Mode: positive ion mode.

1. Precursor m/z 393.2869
(209.1283,62) C11H17N2O2+ (C10H20N2O lost)
(218.1288,29)
(275.1758,54) C16H23N2O2+ (C5H14N2O lost)
(292.2023,88) C16H26N3O2+ (C5H11NO lost)
(293.1869,102) C16H25N2O3+ (C5H12N2 lost)
(302.1864,130) C19H26O3+•
(358.2501,44) C21H32N3O2+ (H2O + NH3 lost)
(375.0672,33)
(376.2601,999) C21H34N3O3+ (NH3 lost)
(377.0712,38)
(377.3793,43)
(377.6813,25)
(377.8235,39)
(393.2864,90) C21H37N4O3+ precursor
Identity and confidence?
Tentatively CC(C)(C)C(=O)Nc1cc(NC(=O)C(C)(C)C)cc(NC(=O)C(C)(C)C)c1 (C21H33N3O3, [M+NH4]+). Estimated probability 0.64. RT = 34 s.
Ranked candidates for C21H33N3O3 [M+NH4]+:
CC(C)(C)C(=O)Nc1cc(NC(=O)C(C)(C)C)cc(NC(=O)C(C)(C)C)c1 0.64
N-[3,5-bis(2-methylbutanoylamino)phenyl]-2-methylbutanamide, CCC(C)C(=O)Nc1cc(NC(=O)C(C)CC)cc(NC(=O)C(C)CC)c1 0.05
other 0.31

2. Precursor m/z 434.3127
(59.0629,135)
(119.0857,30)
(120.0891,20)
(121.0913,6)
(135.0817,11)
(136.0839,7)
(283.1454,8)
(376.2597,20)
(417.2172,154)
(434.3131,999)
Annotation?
The ion is C23H40N5O3+. Another ion of the same compound would help confirm this. RT = 34 s

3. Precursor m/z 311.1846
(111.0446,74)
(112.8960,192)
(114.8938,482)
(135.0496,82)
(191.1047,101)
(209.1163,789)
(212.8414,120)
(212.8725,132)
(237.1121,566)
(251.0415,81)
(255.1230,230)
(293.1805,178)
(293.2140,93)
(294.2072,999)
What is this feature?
Tentative composition C17H27O5+. This scan alone may not settle the call. RT = 31 s

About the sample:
Organism: Mus musculus
Time: 24 weeks of age
Treatment: high-fat diet, diet reversed to control
Strain: C57BL/6
Material: sciatic nerve
Study: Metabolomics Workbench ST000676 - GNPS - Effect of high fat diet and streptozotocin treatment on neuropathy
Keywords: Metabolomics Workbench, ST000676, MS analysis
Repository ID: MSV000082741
